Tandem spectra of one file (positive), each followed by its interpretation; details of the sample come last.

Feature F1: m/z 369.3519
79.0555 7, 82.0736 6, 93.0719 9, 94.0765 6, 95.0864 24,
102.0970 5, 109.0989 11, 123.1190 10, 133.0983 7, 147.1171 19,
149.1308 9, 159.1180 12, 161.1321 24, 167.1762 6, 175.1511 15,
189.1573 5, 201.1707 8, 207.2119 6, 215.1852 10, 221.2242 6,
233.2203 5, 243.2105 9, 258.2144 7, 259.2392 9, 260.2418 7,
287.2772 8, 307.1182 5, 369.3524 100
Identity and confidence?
Composition C27H45+; not identified further. RT 555 s.

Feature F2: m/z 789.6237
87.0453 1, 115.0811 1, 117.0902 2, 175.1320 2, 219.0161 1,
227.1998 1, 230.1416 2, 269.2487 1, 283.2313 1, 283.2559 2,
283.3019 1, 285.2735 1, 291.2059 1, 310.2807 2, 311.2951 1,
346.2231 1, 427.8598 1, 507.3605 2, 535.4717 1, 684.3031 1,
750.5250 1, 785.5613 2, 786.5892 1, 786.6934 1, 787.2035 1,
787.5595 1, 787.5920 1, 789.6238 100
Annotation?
Best ion formula, uncertain: C48H85O8+. RT 603 s.

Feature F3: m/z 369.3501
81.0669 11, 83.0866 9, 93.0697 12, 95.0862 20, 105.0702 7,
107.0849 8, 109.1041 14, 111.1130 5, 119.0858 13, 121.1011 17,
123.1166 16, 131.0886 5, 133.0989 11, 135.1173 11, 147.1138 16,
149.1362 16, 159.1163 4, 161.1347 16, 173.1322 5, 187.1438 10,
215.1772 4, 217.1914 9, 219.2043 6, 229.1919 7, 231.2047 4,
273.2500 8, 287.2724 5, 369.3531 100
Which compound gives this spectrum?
Small ions: 173.1322 C13H17+, 159.1163 C12H15+, 123.1166 C9H15+, 121.1011 C9H13+, 119.0858 C9H11+, 107.0849 C8H11+, 105.0702 C8H9+, 95.0862 C7H11+, 93.0697 C7H9+. RT 559 s.

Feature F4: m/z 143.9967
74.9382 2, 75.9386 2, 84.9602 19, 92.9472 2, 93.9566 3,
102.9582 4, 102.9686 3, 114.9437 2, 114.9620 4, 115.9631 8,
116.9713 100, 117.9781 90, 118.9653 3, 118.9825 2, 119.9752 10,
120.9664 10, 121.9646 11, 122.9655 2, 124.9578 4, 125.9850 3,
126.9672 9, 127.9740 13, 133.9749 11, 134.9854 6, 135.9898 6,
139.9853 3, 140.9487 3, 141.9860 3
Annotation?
Likely inorganic or metal-containing ion. Estimated probability 0.80. RT 617 s.

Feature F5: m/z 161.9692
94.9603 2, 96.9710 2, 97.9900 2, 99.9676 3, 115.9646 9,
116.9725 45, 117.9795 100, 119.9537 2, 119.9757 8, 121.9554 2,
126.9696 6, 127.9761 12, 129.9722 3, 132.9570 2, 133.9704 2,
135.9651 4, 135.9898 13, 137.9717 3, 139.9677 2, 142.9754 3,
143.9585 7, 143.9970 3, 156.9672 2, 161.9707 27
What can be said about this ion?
Likely inorganic or metal-containing ion. Estimated probability 0.80. RT 617 s.

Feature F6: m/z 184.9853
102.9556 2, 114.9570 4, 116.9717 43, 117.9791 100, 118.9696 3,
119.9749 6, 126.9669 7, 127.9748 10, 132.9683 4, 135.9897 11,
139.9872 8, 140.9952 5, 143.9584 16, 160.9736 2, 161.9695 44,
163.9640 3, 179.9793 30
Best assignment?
Likely inorganic or metal-containing ion. Estimated probability 0.80. RT 617 s.

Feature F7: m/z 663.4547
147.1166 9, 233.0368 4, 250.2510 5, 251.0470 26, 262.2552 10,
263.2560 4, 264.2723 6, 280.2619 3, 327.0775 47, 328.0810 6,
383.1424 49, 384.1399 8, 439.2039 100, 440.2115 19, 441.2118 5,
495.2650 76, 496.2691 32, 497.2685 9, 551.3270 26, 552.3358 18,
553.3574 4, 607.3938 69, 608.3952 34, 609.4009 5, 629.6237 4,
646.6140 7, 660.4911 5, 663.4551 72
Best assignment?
[M+H]+ of C42H63O4P, probably Tris(2,4-di-tert-butylphenyl)phosphate, CC(C)(C)c1ccc(OP(=O)(Oc2ccc(C(C)(C)C)cc2C(C)(C)C)Oc2ccc(C(C)(C)C)cc2C(C)(C)C)c(C(C)(C)C)c1. Class: Organic phosphoric acids and derivatives. Estimated probability 0.80. RT 558 s.
Peak assignments: m/z 147.1166 C11H15+; m/z 327.0775 C18H16O4P+; m/z 439.2039 C26H32O4P+; m/z 440.2115 C26H33O4P+•; m/z 495.2650 C30H40O4P+ loss of C12H24; m/z 551.3270 C34H48O4P+ loss of C8H16; m/z 552.3358 C34H49O4P+•; m/z 663.4551 C42H64O4P+ (precursor)
Structure candidates for C42H63O4P [M+H]+, most likely first: Tris(2,4-di-tert-butylphenyl)phosphate, CC(C)(C)c1ccc(OP(=O)(Oc2ccc(C(C)(C)C)cc2C(C)(C)C)Oc2ccc(C(C)(C)C)cc2C(C)(C)C)c(C(C)(C)C)c1, p=80%; something else, p=20%

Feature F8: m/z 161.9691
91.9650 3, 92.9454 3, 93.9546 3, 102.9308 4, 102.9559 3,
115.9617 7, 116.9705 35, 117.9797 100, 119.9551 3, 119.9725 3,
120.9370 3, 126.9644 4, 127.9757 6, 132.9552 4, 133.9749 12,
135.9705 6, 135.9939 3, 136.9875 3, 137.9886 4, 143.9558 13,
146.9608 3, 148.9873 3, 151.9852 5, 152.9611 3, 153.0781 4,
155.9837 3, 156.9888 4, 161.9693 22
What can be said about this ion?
Likely inorganic or metal-containing ion. Estimated probability 0.80. RT 618 s.

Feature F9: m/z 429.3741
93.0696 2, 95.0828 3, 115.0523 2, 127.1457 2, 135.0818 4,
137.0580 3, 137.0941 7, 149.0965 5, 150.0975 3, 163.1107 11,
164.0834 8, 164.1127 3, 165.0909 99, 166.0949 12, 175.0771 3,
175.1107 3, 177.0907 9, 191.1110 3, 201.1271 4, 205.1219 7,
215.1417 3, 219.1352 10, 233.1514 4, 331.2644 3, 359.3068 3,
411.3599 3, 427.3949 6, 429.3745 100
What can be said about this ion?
Ranked ion formulas (unconfirmed): C29H49O2+, score 0.88. Under C29H49O2+: assigned ions: 205.1219 C13H17O2+, 201.1271 C14H17O+, 177.0907 C11H13O2+, 165.0909 C10H13O2+, 163.1107 C11H15O+, 149.0965 C10H13O+. RT 551 s.

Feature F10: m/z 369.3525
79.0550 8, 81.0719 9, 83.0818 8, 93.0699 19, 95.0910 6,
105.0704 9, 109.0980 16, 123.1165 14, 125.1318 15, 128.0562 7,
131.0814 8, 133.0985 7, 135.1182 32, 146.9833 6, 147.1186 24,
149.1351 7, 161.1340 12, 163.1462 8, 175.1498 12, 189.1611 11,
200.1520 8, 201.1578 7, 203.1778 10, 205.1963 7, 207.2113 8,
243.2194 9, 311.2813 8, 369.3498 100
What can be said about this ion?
Best ion formula, uncertain: C27H45+. RT 554 s.

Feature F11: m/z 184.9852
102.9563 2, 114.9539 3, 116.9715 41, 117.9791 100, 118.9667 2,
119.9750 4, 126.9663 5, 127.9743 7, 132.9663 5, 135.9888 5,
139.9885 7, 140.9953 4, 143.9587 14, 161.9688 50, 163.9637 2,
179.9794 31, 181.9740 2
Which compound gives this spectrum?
Likely inorganic or metal-containing ion. Estimated probability 0.80. RT 616 s.

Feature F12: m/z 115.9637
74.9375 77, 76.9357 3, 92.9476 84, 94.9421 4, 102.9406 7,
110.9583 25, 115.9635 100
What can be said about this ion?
Likely inorganic or metal-containing ion. Estimated probability 0.80. RT 615 s.

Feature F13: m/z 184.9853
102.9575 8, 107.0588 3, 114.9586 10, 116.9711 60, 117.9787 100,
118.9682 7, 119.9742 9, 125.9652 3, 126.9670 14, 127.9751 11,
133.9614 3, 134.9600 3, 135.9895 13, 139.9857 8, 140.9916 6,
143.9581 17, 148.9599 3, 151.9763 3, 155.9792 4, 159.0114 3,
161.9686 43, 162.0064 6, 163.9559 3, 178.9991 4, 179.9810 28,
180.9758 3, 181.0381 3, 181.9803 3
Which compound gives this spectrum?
Likely inorganic or metal-containing ion. Estimated probability 0.80. RT 615 s.

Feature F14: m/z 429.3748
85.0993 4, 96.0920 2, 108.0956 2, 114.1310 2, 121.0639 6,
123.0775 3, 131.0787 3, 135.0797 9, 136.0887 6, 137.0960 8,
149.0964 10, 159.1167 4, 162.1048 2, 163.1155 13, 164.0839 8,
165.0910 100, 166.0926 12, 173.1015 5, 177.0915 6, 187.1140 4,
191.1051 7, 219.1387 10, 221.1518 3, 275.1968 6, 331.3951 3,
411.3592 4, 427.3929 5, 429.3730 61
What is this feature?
Composition C29H49O2+; not identified further. A better scan would help confirm this. Estimated probability 0.97. RT 554 s.
Peak assignments: m/z 121.0639 C8H9O+; m/z 135.0797 C9H11O+; m/z 137.0960 C9H13O+; m/z 149.0964 C10H13O+; m/z 159.1167 C12H15+; m/z 165.0910 C10H13O2+; m/z 177.0915 C11H13O2+; m/z 191.1051 C12H15O2+; m/z 411.3592 C29H47O+ loss of H2O; m/z 429.3730 C29H49O2+ (precursor)

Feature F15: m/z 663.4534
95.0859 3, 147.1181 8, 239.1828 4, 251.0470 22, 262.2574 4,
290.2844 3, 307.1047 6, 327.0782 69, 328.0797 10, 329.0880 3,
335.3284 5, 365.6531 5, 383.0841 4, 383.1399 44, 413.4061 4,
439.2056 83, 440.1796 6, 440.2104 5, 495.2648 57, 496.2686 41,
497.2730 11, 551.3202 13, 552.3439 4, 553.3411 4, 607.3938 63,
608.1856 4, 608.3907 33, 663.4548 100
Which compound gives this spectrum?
Best ion formula, uncertain: C42H64O4P+. A better scan would help confirm this. RT 565 s.

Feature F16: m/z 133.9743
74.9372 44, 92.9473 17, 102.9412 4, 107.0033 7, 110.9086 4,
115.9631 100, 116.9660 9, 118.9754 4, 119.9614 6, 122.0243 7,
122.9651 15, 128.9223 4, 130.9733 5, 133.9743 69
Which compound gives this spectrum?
Likely inorganic or metal-containing ion. Estimated probability 0.80. RT 616 s.

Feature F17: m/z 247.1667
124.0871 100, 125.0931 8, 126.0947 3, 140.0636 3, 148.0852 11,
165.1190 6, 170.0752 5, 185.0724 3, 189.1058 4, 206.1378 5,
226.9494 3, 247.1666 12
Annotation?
Best ion formula, uncertain: C12H19N6+. A better scan would help confirm this. Estimated probability 0.81. RT 610 s.
Peak assignments: m/z 124.0871 C6H10N3+ loss of C6H9N3; m/z 247.1666 C12H19N6+ (precursor)

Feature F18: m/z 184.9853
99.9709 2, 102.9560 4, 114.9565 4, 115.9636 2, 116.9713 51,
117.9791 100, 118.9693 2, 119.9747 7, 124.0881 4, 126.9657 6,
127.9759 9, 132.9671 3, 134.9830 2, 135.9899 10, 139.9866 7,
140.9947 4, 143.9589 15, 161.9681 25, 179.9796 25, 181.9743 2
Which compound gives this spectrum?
Likely inorganic or metal-containing ion. Estimated probability 0.80. RT 615 s.

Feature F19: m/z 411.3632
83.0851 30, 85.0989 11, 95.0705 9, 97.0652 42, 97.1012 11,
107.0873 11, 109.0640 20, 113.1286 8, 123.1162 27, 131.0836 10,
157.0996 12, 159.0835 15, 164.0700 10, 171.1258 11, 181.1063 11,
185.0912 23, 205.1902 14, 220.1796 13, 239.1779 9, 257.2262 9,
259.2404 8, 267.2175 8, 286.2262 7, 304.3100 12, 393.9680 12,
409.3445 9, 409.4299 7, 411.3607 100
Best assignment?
Best ion formula, uncertain: C29H47O+. A better scan would help confirm this. RT 551 s.

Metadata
Sample origin: Homo sapiens
Acquired on: maXis
Study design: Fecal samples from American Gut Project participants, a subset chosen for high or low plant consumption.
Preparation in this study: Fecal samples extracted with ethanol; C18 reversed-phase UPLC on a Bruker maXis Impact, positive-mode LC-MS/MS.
Run details: material: feces; extract: ethanol; method: C18 RP-UPLC, Bruker maXis Impact, positive mode
Dataset: AGP high/low plant consumption subset
Tags: fecal, human
